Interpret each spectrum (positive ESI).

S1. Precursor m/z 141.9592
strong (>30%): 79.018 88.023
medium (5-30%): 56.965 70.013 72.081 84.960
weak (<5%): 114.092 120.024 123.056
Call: Formula: undetermined. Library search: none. Retention 71 s.

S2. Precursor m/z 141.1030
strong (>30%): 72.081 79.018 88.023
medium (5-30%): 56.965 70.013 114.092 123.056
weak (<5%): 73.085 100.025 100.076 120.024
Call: Likely formula C7H12N2O ([M+H]+, ion C7H13N2O+). Much of the strong signal is not assigned to this ion. Retention 74 s.

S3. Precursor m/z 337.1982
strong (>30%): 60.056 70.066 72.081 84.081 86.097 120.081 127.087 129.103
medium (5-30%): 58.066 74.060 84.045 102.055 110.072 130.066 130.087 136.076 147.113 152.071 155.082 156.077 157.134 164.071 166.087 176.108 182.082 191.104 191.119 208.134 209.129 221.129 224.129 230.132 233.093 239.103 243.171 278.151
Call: Precursor loses C6H12O6 to 157.134. Fragments with one fitting formula: 157.134 C8H17N2O+, 156.077 C6H10N3O2+, 147.113 C6H15N2O2+, 136.076 C8H10NO+, 130.087 C6H12NO2+, 130.066 C9H8N+, 129.103 C6H13N2O+, 127.087 C6H11N2O+, 120.081 C8H10N+, 110.072 C5H8N3+, 102.055 C4H8NO2+, 86.097 C5H12N+, 84.081 C5H10N+, 84.045 C4H6NO+, 74.060 C3H8NO+, 72.081 C4H10N+, 70.066 C4H8N+, 58.066 C3H8N+. Often a marker: 136.076 (tyrosine immonium), 120.081 (phenylalanine immonium), 110.072 (histidine immonium); isomers are possible. Formula: undetermined. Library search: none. Retention 81 s.

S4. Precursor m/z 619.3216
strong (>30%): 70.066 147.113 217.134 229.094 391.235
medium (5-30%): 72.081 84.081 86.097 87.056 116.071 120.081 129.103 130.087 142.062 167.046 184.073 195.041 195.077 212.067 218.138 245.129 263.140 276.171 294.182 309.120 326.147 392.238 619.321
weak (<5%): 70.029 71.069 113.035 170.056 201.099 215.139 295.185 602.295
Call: Fragments with one fitting formula: 147.113 C6H15N2O2+, 142.062 C5H8N3O2+, 130.087 C6H12NO2+, 129.103 C6H13N2O+, 120.081 C8H10N+, 116.071 C5H10NO2+, 87.056 C3H7N2O+, 86.097 C5H12N+, 84.081 C5H10N+, 72.081 C4H10N+, 70.066 C4H8N+. Often a marker: 84.081 (lysine or pipecolate immonium), 70.066 (proline immonium); isomers are possible. Candidate ion formulas, none certain: C27H47N4O12+ (96% of fragment height). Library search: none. Retention 82 s.

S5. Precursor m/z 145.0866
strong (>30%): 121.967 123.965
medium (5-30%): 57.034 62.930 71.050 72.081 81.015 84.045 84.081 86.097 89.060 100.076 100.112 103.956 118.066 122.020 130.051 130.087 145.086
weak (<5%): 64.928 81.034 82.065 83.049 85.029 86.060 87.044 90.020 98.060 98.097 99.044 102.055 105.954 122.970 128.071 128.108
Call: Fragments with one fitting formula: 100.076 C5H10NO+, 89.060 C4H9O2+, 84.081 C5H10N+, 84.045 C4H6NO+, 72.081 C4H10N+, 71.050 C4H7O+, 57.034 C3H5O+. Often a marker: 84.081 (lysine or pipecolate immonium); isomers are possible. Formula: undetermined. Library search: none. Retention 84 s.

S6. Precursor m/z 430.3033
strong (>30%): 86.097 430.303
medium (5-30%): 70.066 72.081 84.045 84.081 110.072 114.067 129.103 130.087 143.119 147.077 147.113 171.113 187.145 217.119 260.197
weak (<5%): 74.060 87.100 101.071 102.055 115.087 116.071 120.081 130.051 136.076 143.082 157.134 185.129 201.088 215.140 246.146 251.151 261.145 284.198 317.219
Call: Tentatively CCC(C)C(N)C(=O)NC(C(=O)NC(C)C(=O)NC(CCCCN)C(=O)O)C(C)C or a related isomer (C20H39N5O5, [M+H]+). Class: Polypeptides. Estimated probability 0.52. Retention 87 s.
Fragment ions: 430.303 = C20H40N5O5+ (precursor) | 260.197 = C12H26N3O3+ (loss of C8H14N2O2) | 217.119 = C9H17N2O4+ | 187.145 = C9H19N2O2+ | 171.113 = C8H15N2O2+ | 147.113 = C6H15N2O2+ | 147.077 = C5H11N2O3+ | 143.119 = C7H15N2O+ | 130.087 = C6H12NO2+ | 129.103 = C6H13N2O+ | 120.081 = C8H10N+ | 114.067 = C4H8N3O+ | 110.072 = C5H8N3+ | 86.097 = C5H12N+ | 84.081 = C5H10N+ | 84.045 = C4H6NO+ | 72.081 = C4H10N+ | 70.066 = C4H8N+

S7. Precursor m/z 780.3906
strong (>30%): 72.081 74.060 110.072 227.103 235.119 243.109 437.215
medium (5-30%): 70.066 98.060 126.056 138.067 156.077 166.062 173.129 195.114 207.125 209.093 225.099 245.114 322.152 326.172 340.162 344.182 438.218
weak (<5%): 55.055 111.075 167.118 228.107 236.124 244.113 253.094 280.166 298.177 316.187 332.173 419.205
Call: Tentative composition C34H54N9O12+. Estimated probability 0.69. Retention 90 s.
Chance of each structure for C34H53N9O12 [M+H]+: CC(=O)NC(C(=O)NC(C(=O)NC(C(=O)N1CCCC1C(=O)N1CCCC1C(=O)NC(Cc1cnc[nH]1)C(=O)NC(CO)C(=O)O)C(C)C)C(C)O)C(C)O (in silico) (0.16) | none of these (0.84)
Fragment ions: 344.182 = C15H26N3O6+ | 326.172 = C15H24N3O5+ | 298.177 = C14H24N3O4+ | 243.109 = C9H15N4O4+ | 227.103 = C10H15N2O4+ | 225.099 = C9H13N4O3+ | 209.093 = C10H13N2O3+ | 207.125 = C10H15N4O+ | 195.114 = C10H15N2O2+ | 173.129 = C8H17N2O2+ | 166.062 = C7H8N3O2+ | 156.077 = C6H10N3O2+ | 138.067 = C6H8N3O+ | 126.056 = C6H8NO2+ | 110.072 = C5H8N3+ | 98.060 = C5H8NO+ | 74.060 = C3H8NO+ | 72.081 = C4H10N+ | 70.066 = C4H8N+

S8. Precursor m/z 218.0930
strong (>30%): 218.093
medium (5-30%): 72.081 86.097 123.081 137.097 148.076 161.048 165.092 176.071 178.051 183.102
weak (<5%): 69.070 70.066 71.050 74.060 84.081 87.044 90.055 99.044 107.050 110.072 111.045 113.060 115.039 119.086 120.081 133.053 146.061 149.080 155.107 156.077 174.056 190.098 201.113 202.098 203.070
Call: Tentative composition C11H12N3O2+. This spectrum alone may not be enough to confirm it. Estimated probability 0.78. Retention 90 s.
Chance of each structure for C11H11N3O2 [M+H]+: CN1C(=N)NC(=O)C1=Cc1ccc(O)cc1 (0.45) | none of these (0.55)
Fragment ions: 218.093 = C11H12N3O2+ (precursor) | 203.070 = C10H9N3O2+• | 190.098 = C10H12N3O+ (loss of CO) | 176.071 = C10H10NO2+ (loss of CH2N2) | 174.056 = C10H8NO2+ (loss of CH4N2) | 161.048 = C9H7NO2+• | 148.076 = C9H10NO+ (loss of C2H2N2O) | 146.061 = C9H8NO+ (loss of C2H4N2O) | 133.053 = C8H7NO+• | 123.081 = C8H11O+ (loss of C3HN3O) | 120.081 = C8H10N+ (loss of C3H2N2O2) | 119.086 = C9H11+ (loss of C2HN3O2) | 113.060 = C6H9O2+ (loss of C5H3N3) | 111.045 = C6H7O2+ (loss of C5H5N3) | 110.072 = C5H8N3+ (loss of C6H4O2) | 107.050 = C7H7O+ (loss of C4H5N3O) | 99.044 = C5H7O2+ (loss of C6H5N3) | 90.055 = C3H8NO2+ (loss of C8H4N2) | 87.044 = C4H7O2+ (loss of C7H5N3) | 74.060 = C3H8NO+ (loss of C8H4N2O) | 71.050 = C4H7O+ (loss of C7H5N3O) | 70.066 = C4H8N+ (loss of C7H4N2O2) | 69.070 = C5H9+ (loss of C6H3N3O2)

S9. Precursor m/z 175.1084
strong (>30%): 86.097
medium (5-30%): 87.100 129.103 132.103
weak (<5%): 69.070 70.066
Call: Tentatively 2-(carbamoylamino)-3-methylpentanoic acid, CCC(C)C(NC(N)=O)C(=O)O or a related isomer (C7H14N2O3, [M+H]+). Class: Carboxylic acids and derivatives. Estimated probability 0.51. Retention 98 s.
Chance of each structure for C7H14N2O3 [M+H]+: 2-(carbamoylamino)-3-methylpentanoic acid, CCC(C)C(NC(N)=O)C(=O)O (0.40) | CC(C)CC(NC(N)=O)C(=O)O (0.04) | none of these (0.56)
Fragment ions: 132.103 = C6H14NO2+ (loss of HNCO) | 129.103 = C6H13N2O+ (loss of CH2O2) | 86.097 = C5H12N+ (loss of C2H3NO3) | 69.070 = C5H9+ (loss of C2H6N2O3)

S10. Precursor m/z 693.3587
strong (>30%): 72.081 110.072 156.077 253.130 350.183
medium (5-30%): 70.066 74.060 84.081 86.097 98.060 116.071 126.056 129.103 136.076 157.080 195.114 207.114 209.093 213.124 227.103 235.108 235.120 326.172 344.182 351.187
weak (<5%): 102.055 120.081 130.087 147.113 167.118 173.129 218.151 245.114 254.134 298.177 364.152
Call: Tentative composition C31H49N8O10+. Estimated probability 0.82. Retention 99 s.
Fragment ions: 344.182 = C15H26N3O6+ | 326.172 = C15H24N3O5+ | 235.120 = C11H15N4O2+ | 235.108 = C12H15N2O3+ | 227.103 = C10H15N2O4+ | 218.151 = C9H20N3O3+ | 213.124 = C10H17N2O3+ | 209.093 = C10H13N2O3+ | 207.114 = C11H15N2O2+ | 195.114 = C10H15N2O2+ | 156.077 = C6H10N3O2+ | 147.113 = C6H15N2O2+ | 136.076 = C8H10NO+ | 129.103 = C6H13N2O+ | 126.056 = C6H8NO2+ | 116.071 = C5H10NO2+ | 110.072 = C5H8N3+ | 98.060 = C5H8NO+ | 86.097 = C5H12N+ | 84.081 = C5H10N+ | 74.060 = C3H8NO+ | 72.081 = C4H10N+ | 70.066 = C4H8N+

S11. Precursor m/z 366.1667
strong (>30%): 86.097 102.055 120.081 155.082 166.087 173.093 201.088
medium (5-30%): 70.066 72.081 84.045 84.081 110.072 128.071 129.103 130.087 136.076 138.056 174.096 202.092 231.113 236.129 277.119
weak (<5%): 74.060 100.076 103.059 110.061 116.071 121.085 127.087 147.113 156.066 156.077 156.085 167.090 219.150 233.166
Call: Tentatively Glu-Ala-Phe, CC(NC(=O)C(N)CCC(=O)O)C(=O)NC(Cc1ccccc1)C(=O)O or a related isomer (C17H23N3O6, [M+H]+). Estimated probability 0.52. Retention 99 s.
Chance of each structure for C17H23N3O6 [M+H]+: Glu-Ala-Phe, CC(NC(=O)C(N)CCC(=O)O)C(=O)NC(Cc1ccccc1)C(=O)O (0.42) | none of these (0.58)
Fragment ions: 277.119 = C14H17N2O4+ (loss of C3H7NO2) | 236.129 = C13H18NO3+ (loss of C4H6N2O3) | 233.166 = C14H21N2O+ (loss of C3H3NO5) | 231.113 = C13H15N2O2+ (loss of C4H9NO4) | 201.088 = C8H13N2O4+ (loss of C9H11NO2) | 173.093 = C7H13N2O3+ (loss of C10H11NO3) | 166.087 = C9H12NO2+ | 155.082 = C7H11N2O2+ | 138.056 = C7H8NO2+ | 136.076 = C8H10NO+ | 130.087 = C6H12NO2+ | 129.103 = C6H13N2O+ | 128.071 = C6H10NO2+ | 120.081 = C8H10N+ | 110.072 = C5H8N3+ | 110.061 = C6H8NO+ | 102.055 = C4H8NO2+ | 100.076 = C5H10NO+ | 86.097 = C5H12N+ | 84.081 = C5H10N+ | 84.045 = C4H6NO+ | 74.060 = C3H8NO+ | 72.081 = C4H10N+ | 70.066 = C4H8N+

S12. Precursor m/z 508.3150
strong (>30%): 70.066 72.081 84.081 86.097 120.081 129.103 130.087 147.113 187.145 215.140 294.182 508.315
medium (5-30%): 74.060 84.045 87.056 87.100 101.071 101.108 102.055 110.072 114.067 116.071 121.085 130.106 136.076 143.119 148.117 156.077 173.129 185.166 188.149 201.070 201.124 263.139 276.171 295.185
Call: Fragments with one fitting formula: 173.129 C8H17N2O2+, 156.077 C6H10N3O2+, 147.113 C6H15N2O2+, 143.119 C7H15N2O+, 136.076 C8H10NO+, 130.087 C6H12NO2+, 129.103 C6H13N2O+, 120.081 C8H10N+, 116.071 C5H10NO2+, 114.067 C4H8N3O+, 110.072 C5H8N3+, 102.055 C4H8NO2+, 101.108 C5H13N2+, 101.071 C4H9N2O+, 87.056 C3H7N2O+, 86.097 C5H12N+, 84.081 C5H10N+, 84.045 C4H6NO+, 74.060 C3H8NO+, 72.081 C4H10N+, 70.066 C4H8N+. Often a marker: 136.076 (tyrosine immonium), 120.081 (phenylalanine immonium), 110.072 (histidine immonium); isomers are possible. Formula: undetermined. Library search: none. Retention 110 s.

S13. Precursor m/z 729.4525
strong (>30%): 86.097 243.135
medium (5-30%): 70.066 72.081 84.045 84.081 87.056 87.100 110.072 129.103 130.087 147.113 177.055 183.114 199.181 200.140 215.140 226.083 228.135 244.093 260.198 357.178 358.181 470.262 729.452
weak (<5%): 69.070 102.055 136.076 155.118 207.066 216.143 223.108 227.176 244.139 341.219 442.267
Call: Fragments with one fitting formula: 147.113 C6H15N2O2+, 130.087 C6H12NO2+, 129.103 C6H13N2O+, 110.072 C5H8N3+, 87.056 C3H7N2O+, 86.097 C5H12N+, 84.081 C5H10N+, 84.045 C4H6NO+, 72.081 C4H10N+, 70.066 C4H8N+. Often a marker: 86.097 (leucine or isoleucine immonium); isomers are possible. Candidate ion formulas, none certain: C33H61N8O10+ (100% of fragment height). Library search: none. Retention 124 s.

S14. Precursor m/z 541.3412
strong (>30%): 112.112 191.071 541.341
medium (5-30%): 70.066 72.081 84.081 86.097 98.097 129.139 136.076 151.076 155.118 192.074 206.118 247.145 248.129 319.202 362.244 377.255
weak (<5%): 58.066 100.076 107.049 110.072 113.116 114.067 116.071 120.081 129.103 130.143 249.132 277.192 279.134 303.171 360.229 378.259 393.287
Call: Likely formula C30H44N4O5 ([M+H]+, ion C30H45N4O5+). Estimated probability 0.89. Retention 125 s.
Fragment ions: 541.341 = C30H45N4O5+ (precursor) | 377.255 = C20H33N4O3+ (loss of C10H12O2) | 362.244 = C20H32N3O3+ (loss of C10H13NO2) | 319.202 = C18H27N2O3+ | 303.171 = C17H23N2O3+ | 277.192 = C16H25N2O2+ | 248.129 = C14H18NO3+ | 247.145 = C14H19N2O2+ | 206.118 = C12H16NO2+ | 191.071 = C11H11O3+ | 155.118 = C8H15N2O+ | 151.076 = C9H11O2+ | 136.076 = C8H10NO+ | 129.139 = C7H17N2+ | 120.081 = C8H10N+ | 112.112 = C7H14N+ | 110.072 = C5H8N3+ | 98.097 = C6H12N+ | 86.097 = C5H12N+ | 84.081 = C5H10N+ | 72.081 = C4H10N+ | 70.066 = C4H8N+

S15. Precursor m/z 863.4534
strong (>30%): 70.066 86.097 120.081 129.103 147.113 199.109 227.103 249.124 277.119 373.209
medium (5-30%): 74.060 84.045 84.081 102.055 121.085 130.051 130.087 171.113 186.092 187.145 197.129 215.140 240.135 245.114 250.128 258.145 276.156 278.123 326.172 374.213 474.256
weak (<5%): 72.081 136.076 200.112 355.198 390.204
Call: Fragments with one fitting formula: 171.113 C8H15N2O2+, 147.113 C6H15N2O2+, 130.087 C6H12NO2+, 130.051 C5H8NO3+, 129.103 C6H13N2O+, 120.081 C8H10N+, 102.055 C4H8NO2+, 86.097 C5H12N+, 84.081 C5H10N+, 84.045 C4H6NO+, 74.060 C3H8NO+, 70.066 C4H8N+. Often a marker: 120.081 (phenylalanine immonium), 86.097 (leucine or isoleucine immonium), 84.081 (lysine or pipecolate immonium); isomers are possible. Formula: undetermined. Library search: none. Retention 126 s.

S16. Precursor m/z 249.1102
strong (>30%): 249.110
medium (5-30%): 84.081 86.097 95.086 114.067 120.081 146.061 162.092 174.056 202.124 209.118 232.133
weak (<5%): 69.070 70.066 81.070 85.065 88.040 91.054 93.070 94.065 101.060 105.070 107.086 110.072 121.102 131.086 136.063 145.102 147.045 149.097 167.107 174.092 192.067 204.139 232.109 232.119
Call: Fragments with one fitting formula: 149.097 C10H13O+, 136.063 C5H6N5+, 120.081 C8H10N+, 114.067 C4H8N3O+, 110.072 C5H8N3+, 107.086 C8H11+, 105.070 C8H9+, 101.060 C5H9O2+, 95.086 C7H11+, 94.065 C6H8N+, 93.070 C7H9+, 91.054 C7H7+, 88.040 C3H6NO2+, 86.097 C5H12N+, 85.065 C5H9O+, 84.081 C5H10N+, 81.070 C6H9+, 70.066 C4H8N+, 69.070 C5H9+. Often a marker: 136.063 (protonated adenine), 120.081 (phenylalanine immonium), 110.072 (histidine immonium); isomers are possible. Formula: undetermined. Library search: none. Retention 129 s.

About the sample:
Organism: Mus musculus
MS platform: Q-Exactive
Study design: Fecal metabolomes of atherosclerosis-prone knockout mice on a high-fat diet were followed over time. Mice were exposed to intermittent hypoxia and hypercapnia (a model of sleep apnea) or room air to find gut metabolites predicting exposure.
This injection: material: feces
Study: assorted dataset
Repository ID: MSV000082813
